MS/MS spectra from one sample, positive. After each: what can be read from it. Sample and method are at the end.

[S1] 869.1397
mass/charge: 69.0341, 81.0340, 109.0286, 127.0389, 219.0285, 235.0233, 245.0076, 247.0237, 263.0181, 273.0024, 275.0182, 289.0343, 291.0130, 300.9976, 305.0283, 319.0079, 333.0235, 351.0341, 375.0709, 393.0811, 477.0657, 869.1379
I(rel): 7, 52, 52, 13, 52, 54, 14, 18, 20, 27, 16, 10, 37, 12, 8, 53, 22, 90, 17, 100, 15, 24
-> Tentative composition C39H33O23+. Class: Tannins. Estimated probability 0.89. RT 5.5 min.
Annotated peaks: 869.1379: C39H33O23+ precursor; 477.0657: C21H17O13+; 393.0811: C18H17O10+; 375.0709: C18H15O9+; 351.0341: C15H11O10+; 333.0235: C15H9O9+; 305.0283: C14H9O8+; 291.0130: C13H7O8+; 289.0343: C14H9O7+; 275.0182: C13H7O7+; 263.0181: C12H7O7+; 247.0237: C12H7O6+; 235.0233: C11H7O6+; 219.0285: C11H7O5+; 109.0286: C6H5O2+; 81.0340: C5H5O+; 69.0341: C4H5O+

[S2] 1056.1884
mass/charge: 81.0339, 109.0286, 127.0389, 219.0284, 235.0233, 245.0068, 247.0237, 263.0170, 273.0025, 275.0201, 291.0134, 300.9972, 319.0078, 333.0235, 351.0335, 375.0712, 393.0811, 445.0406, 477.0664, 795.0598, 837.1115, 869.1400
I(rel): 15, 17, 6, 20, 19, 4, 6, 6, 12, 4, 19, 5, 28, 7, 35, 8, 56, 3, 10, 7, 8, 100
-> Tentative composition C46H42NO28+. Estimated probability 0.59. RT 5.6 min.
Annotated peaks: 869.1400: C39H33O23+ (loss of C7H9NO5); 837.1115: C38H29O22+; 477.0664: C21H17O13+; 393.0811: C18H17O10+; 375.0712: C18H15O9+; 351.0335: C15H11O10+; 333.0235: C15H9O9+; 291.0134: C13H7O8+; 247.0237: C12H7O6+; 235.0233: C11H7O6+; 219.0284: C11H7O5+; 109.0286: C6H5O2+; 81.0339: C5H5O+

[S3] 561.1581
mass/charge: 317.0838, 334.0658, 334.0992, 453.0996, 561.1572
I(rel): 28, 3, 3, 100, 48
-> Tentative composition C25H30NaO13+. Estimated probability 0.68. RT 5.6 min.
Structure candidates for C25H30O13 [M+Na]+, most likely first: O=C(OCc1ccccc1)c1ccc(OC2OC(COC3OCC(O)C(O)C3O)C(O)C(O)C2O)cc1O: 12%; O=C(OCc1ccccc1)c1c(O)cccc1OC1OC(CO)C(O)C(O)C1OC1OCC(O)(CO)C1O: 3%; something else: 85%
Annotated peaks: 561.1572: C25H30NaO13+ precursor; 453.0996: C18H22NaO12+ (loss of C7H8O); 317.0838: C11H18NaO9+

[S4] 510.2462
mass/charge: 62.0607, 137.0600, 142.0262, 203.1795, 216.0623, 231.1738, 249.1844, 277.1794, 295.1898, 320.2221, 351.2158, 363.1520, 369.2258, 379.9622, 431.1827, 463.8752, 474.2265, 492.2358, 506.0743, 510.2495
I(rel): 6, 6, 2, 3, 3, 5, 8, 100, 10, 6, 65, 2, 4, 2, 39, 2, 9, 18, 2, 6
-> Mass differences fit H2O to 492.2358. Formula candidates: C22H41NO10P+, score 0.52; C27H37NNaO7+, score 0.46. If right, neutral C22H40NO10P, [M+H]+. Under C22H41NO10P+: assigned ions: 492.2358 C22H39NO9P+, 474.2265 C22H37NO8P+, 431.1827 C20H32O8P+, 369.2258 C20H33O6+, 351.2158 C20H31O5+, 320.2221 C19H30NO3+, 295.1898 C17H27O4+, 277.1794 C17H25O3+, 249.1844 C16H25O2+, 231.1738 C16H23O+, 137.0600 C8H9O2+, 62.0607 C2H8NO+. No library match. RT 5.6 min.

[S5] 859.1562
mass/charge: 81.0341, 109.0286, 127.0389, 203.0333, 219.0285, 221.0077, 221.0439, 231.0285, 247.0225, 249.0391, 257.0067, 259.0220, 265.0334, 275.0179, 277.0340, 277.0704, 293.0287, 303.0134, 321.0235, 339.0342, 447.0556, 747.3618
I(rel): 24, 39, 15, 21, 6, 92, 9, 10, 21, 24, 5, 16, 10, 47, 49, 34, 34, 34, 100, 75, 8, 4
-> Tentative composition C38H35O23+. Estimated probability 0.59. RT 5.6 min.
Annotated peaks: 447.0556: C20H15O12+; 339.0342: C14H11O10+; 321.0235: C14H9O9+; 293.0287: C13H9O8+; 277.0704: C14H13O6+; 277.0340: C13H9O7+; 275.0179: C13H7O7+; 265.0334: C12H9O7+; 249.0391: C12H9O6+; 247.0225: C12H7O6+; 231.0285: C12H7O5+; 221.0439: C11H9O5+; 219.0285: C11H7O5+; 203.0333: C11H7O4+; 109.0286: C6H5O2+; 81.0341: C5H5O+

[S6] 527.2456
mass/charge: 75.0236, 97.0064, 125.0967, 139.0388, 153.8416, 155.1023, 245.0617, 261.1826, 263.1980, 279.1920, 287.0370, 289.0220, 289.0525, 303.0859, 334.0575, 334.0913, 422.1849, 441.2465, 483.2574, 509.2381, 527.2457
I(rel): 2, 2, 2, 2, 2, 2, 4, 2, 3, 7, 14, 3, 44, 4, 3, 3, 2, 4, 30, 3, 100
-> Ion C24H40NaO11+, likely [M+Na]+ of C24H40O11; structure open. Estimated probability 0.86. RT 5.6 min.
Annotated peaks: 527.2457: C24H40NaO11+ precursor; 509.2381: C24H38NaO10+ (loss of H2O); 483.2574: C23H40NaO9+ (loss of CO2); 441.2465: C21H38NaO8+ (loss of C3H2O3); 289.0525: C9H14NaO9+; 287.0370: C9H12NaO9+; 279.1920: C15H28NaO3+; 263.1980: C15H28NaO2+; 261.1826: C15H26NaO2+; 139.0388: C7H7O3+

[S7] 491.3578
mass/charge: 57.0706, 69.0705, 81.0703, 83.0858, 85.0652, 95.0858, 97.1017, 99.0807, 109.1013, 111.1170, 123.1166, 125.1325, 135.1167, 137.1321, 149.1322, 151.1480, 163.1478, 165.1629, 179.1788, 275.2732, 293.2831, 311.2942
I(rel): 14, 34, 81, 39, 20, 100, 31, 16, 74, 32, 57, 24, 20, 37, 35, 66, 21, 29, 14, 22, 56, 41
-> Mass differences fit C6H12O6 to 311.2942. Formula candidates: C26H51O8+, score 0.79. If right, neutral C26H50O8, [M+H]+. Under C26H51O8+: fragment formulas: 311.2942 C20H39O2+, 293.2831 C20H37O+, 179.1788 C13H23+, 165.1629 C12H21+, 163.1478 C12H19+, 151.1480 C11H19+, 149.1322 C11H17+, 137.1321 C10H17+, 135.1167 C10H15+, 125.1325 C9H17+, 123.1166 C9H15+, 111.1170 C8H15+, 109.1013 C8H13+, 99.0807 C6H11O+, 97.1017 C7H13+, 95.0858 C7H11+, 85.0652 C5H9O+, 83.0858 C6H11+, 81.0703 C6H9+, 69.0705 C5H9+, 57.0706 C4H9+. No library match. RT 5.6 min.

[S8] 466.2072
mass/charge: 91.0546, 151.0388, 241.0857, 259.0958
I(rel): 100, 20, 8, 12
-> Tentative composition C23H32NO9+. Estimated probability 0.50. RT 5.7 min.
Annotated peaks: 259.0958: C15H15O4+; 241.0857: C15H13O3+; 151.0388: C8H7O3+; 91.0546: C7H7+

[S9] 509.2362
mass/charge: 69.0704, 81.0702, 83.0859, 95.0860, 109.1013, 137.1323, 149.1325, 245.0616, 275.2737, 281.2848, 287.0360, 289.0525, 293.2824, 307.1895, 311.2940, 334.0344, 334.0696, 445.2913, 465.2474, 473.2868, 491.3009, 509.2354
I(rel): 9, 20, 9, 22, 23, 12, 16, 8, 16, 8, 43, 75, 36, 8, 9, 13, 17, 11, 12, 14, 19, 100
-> Tentative composition C24H38NaO10+. Estimated probability 0.77. RT 5.7 min.
Annotated peaks: 509.2354: C24H38NaO10+ precursor; 465.2474: C23H38NaO8+ (loss of CO2); 289.0525: C9H14NaO9+; 287.0360: C9H12NaO9+; 275.2737: C20H35+; 149.1325: C11H17+; 137.1323: C10H17+; 109.1013: C8H13+; 95.0860: C7H11+; 83.0859: C6H11+; 81.0702: C6H9+; 69.0704: C5H9+

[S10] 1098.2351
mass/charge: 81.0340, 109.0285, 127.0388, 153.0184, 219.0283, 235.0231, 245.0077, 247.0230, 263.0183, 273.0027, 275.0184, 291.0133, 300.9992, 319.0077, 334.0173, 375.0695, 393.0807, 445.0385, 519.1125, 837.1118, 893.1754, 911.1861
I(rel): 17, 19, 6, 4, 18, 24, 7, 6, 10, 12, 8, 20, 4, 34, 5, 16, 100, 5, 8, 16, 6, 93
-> Tentative composition C49H48NO28+. Estimated probability 0.53. RT 5.8 min.
Annotated peaks: 911.1861: C42H39O23+ (loss of C7H9NO5); 893.1754: C42H37O22+; 837.1118: C38H29O22+; 519.1125: C24H23O13+; 445.0385: C20H13O12+; 393.0807: C18H17O10+; 375.0695: C18H15O9+; 291.0133: C13H7O8+; 275.0184: C13H7O7+; 263.0183: C12H7O7+; 247.0230: C12H7O6+; 235.0231: C11H7O6+; 219.0283: C11H7O5+; 153.0184: C7H5O4+; 109.0285: C6H5O2+; 81.0340: C5H5O+

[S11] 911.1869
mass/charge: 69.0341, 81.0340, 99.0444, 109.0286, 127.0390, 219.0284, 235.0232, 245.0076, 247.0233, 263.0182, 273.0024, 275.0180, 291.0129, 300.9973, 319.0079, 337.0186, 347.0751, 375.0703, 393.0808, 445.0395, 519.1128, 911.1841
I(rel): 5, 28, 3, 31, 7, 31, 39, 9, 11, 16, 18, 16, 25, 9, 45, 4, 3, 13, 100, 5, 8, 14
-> Fragments with one fitting formula: 109.0286 C6H5O2+, 81.0340 C5H5O+. No confident formula. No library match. RT 5.8 min.

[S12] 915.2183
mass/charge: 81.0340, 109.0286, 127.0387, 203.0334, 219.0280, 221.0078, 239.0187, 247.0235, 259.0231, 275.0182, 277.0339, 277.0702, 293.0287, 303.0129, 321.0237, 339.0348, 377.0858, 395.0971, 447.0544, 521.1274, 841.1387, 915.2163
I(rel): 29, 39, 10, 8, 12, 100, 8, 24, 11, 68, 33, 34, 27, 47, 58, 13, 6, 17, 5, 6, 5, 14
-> Fragments with one fitting formula: 109.0286 C6H5O2+, 81.0340 C5H5O+. No confident formula. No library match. RT 5.8 min.

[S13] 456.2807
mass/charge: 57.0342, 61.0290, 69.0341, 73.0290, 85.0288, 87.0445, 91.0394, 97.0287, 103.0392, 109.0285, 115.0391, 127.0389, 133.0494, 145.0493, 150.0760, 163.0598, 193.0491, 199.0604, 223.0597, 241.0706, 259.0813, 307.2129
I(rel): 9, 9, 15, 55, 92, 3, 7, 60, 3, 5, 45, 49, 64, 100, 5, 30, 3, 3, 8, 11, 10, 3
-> Tentatively CCCCCCCCOC1OC(COC2OC(C)C(O)C(O)C2O)C(O)C(O)C1O or a related isomer (C20H38O10, [M+NH4]+). Class: Fatty Acyls. Estimated probability 0.52. RT 5.9 min.
Annotated peaks: 241.0706: C11H13O6+; 223.0597: C11H11O5+; 163.0598: C6H11O5+; 150.0760: C5H12NO4+; 145.0493: C6H9O4+; 133.0494: C5H9O4+; 115.0391: C5H7O3+; 109.0285: C6H5O2+; 97.0287: C5H5O2+; 91.0394: C3H7O3+; 85.0288: C4H5O2+; 73.0290: C3H5O2+; 69.0341: C4H5O+; 61.0290: C2H5O2+; 57.0342: C3H5O+

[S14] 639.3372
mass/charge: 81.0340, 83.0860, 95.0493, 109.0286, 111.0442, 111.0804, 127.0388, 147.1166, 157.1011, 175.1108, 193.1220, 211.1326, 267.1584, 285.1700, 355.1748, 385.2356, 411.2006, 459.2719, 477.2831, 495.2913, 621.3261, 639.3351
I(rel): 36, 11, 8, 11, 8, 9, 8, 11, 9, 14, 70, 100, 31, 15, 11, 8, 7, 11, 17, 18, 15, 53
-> Tentative composition C31H52NaO12+. A better scan would help confirm this. Estimated probability 0.65. RT 5.9 min.
Annotated peaks: 639.3351: C31H52NaO12+ precursor; 621.3261: C31H50NaO11+ (loss of H2O); 495.2913: C25H44NaO8+ (loss of C6H8O4); 477.2831: C25H42NaO7+ (loss of C6H10O5); 459.2719: C25H40NaO6+ (loss of C6H12O6); 385.2356: C22H34NaO4+; 355.1748: C18H27O7+; 285.1700: C15H25O5+; 267.1584: C15H23O4+; 211.1326: C12H19O3+; 193.1220: C12H17O2+; 175.1108: C12H15O+; 157.1011: C12H13+; 147.1166: C11H15+; 111.0804: C7H11O+; 111.0442: C6H7O2+; 109.0286: C6H5O2+; 95.0493: C6H7O+; 83.0860: C6H11+; 81.0340: C5H5O+

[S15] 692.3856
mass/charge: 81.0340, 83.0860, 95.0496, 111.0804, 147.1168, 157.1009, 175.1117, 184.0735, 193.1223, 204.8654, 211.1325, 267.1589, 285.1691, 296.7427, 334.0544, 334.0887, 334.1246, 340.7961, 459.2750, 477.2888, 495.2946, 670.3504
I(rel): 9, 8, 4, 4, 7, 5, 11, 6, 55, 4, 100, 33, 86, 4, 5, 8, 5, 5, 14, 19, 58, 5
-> Probably MGDG 24:4;O4, C33H54O14, as [M+NH4]+. Estimated probability 0.80. RT 5.9 min.
Annotated peaks: 495.2946: C27H43O8+ (loss of C6H15NO6); 334.0544: C15H12NO8+; 285.1691: C15H25O5+; 267.1589: C15H23O4+; 211.1325: C12H19O3+; 193.1223: C12H17O2+; 175.1117: C12H15O+; 157.1009: C12H13+; 147.1168: C11H15+; 95.0496: C6H7O+; 83.0860: C6H11+; 81.0340: C5H5O+

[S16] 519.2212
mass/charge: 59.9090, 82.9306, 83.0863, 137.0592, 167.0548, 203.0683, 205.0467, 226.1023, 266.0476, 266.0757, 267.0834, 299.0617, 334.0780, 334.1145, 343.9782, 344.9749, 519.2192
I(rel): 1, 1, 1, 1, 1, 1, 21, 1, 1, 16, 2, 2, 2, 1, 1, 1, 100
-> Tentative composition C25H36NaO10+. A better scan would help confirm this. Estimated probability 0.77. RT 5.9 min.
Annotated peaks: 519.2192: C25H36NaO10+ precursor; 267.0834: C11H16NaO6+; 266.0757: C11H15NaO6+•; 205.0467: C9H10NaO4+; 203.0683: C10H12NaO3+; 167.0548: C5H11O6+; 137.0592: C8H9O2+

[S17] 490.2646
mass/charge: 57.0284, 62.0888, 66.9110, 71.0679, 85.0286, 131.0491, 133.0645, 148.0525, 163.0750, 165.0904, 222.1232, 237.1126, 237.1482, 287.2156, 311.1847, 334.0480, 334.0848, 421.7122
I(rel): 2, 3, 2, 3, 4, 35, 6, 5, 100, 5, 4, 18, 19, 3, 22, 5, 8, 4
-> Tentative composition C23H40NO10+. Estimated probability 0.68. RT 5.9 min.
Annotated peaks: 311.1847: C17H27O5+ (loss of C6H13NO5); 237.1482: C14H21O3+; 237.1126: C13H17O4+; 165.0904: C10H13O2+; 163.0750: C10H11O2+; 133.0645: C9H9O+; 131.0491: C9H7O+

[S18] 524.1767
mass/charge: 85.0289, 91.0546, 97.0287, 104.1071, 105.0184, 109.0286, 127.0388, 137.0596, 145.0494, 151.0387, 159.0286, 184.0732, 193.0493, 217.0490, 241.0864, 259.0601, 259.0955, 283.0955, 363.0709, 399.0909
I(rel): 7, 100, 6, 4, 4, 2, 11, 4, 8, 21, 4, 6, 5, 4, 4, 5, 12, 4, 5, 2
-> Tentative composition C24H30NO12+. Estimated probability 0.51. RT 6.0 min.
Annotated peaks: 363.0709: C17H15O9+ (loss of C7H15NO3); 283.0955: C17H15O4+; 259.0955: C15H15O4+; 259.0601: C14H11O5+; 241.0864: C15H13O3+; 193.0493: C10H9O4+; 159.0286: C6H7O5+; 151.0387: C8H7O3+; 145.0494: C6H9O4+; 97.0287: C5H5O2+; 91.0546: C7H7+; 85.0289: C4H5O2+

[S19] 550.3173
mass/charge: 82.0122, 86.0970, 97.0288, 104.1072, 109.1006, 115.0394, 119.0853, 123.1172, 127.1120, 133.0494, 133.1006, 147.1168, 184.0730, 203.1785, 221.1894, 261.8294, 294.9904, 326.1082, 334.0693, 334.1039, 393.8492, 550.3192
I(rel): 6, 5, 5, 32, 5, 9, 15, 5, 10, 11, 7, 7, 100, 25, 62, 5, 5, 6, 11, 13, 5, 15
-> Tentatively the lipid LPC 18:3;O2 (C26H48NO9P, [M+H]+). A better scan would help confirm this. Estimated probability 0.64. RT 6.0 min.
Annotated peaks: 550.3192: C26H49NO9P+ precursor; 334.1039: C13H21NO7P+; 221.1894: C15H25O+; 203.1785: C15H23+; 184.0730: C5H15NO4P+; 147.1168: C11H15+; 133.1006: C10H13+; 133.0494: C5H9O4+; 127.1120: C8H15O+; 123.1172: C9H15+; 119.0853: C9H11+; 115.0394: C5H7O3+; 109.1006: C8H13+; 104.1072: C5H14NO+; 97.0288: C5H5O2+; 86.0970: C5H12N+

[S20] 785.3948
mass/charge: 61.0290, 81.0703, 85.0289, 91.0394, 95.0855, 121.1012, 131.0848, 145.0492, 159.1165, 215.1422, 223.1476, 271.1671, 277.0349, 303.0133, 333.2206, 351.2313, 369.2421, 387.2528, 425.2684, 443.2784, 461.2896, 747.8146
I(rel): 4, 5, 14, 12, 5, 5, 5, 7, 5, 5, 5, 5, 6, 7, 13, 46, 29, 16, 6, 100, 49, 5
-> Tentative composition C39H61O16+. Class: Steroids and steroid derivatives. Estimated probability 0.82. RT 6.0 min.
Annotated peaks: 461.2896: C27H41O6+; 443.2784: C27H39O5+; 425.2684: C27H37O4+; 387.2528: C24H35O4+; 369.2421: C24H33O3+; 351.2313: C24H31O2+; 333.2206: C24H29O+; 277.0349: C13H9O7+; 223.1476: C17H19+; 215.1422: C15H19O+; 159.1165: C12H15+; 145.0492: C6H9O4+; 131.0848: C10H11+; 121.1012: C9H13+; 95.0855: C7H11+; 91.0394: C3H7O3+; 85.0289: C4H5O2+; 81.0703: C6H9+; 61.0290: C2H5O2+

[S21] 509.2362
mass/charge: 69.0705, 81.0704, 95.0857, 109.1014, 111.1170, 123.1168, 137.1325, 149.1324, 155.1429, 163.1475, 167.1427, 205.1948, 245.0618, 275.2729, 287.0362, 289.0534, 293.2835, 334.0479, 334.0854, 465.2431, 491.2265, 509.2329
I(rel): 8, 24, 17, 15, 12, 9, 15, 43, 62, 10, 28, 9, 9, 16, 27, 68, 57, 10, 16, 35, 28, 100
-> Tentative composition C24H38NaO10+. Estimated probability 0.77. RT 6.1 min.
Annotated peaks: 509.2329: C24H38NaO10+ precursor; 491.2265: C24H36NaO9+ (loss of H2O); 293.2835: C20H37O+; 289.0534: C9H14NaO9+; 287.0362: C9H12NaO9+; 275.2729: C20H35+; 205.1948: C15H25+; 167.1427: C11H19O+; 163.1475: C12H19+; 155.1429: C10H19O+; 149.1324: C11H17+; 137.1325: C10H17+; 123.1168: C9H15+; 111.1170: C8H15+; 109.1014: C8H13+; 95.0857: C7H11+; 81.0704: C6H9+; 69.0705: C5H9+

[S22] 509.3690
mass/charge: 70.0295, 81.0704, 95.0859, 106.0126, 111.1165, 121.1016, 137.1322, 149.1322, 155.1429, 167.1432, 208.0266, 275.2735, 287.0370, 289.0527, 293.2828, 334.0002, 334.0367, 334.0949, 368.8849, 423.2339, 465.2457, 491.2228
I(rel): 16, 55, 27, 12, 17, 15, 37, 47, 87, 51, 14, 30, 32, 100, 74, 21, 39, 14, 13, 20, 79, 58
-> Fragments with one fitting formula: 167.1432 C11H19O+, 149.1322 C11H17+, 137.1322 C10H17+, 121.1016 C9H13+, 111.1165 C8H15+, 95.0859 C7H11+, 81.0704 C6H9+, 70.0295 C3H4NO+. No confident formula. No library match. RT 6.1 min.

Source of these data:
Organism or sample type: Acer saccharum
Acquired on: Orbitrap Fusion
Run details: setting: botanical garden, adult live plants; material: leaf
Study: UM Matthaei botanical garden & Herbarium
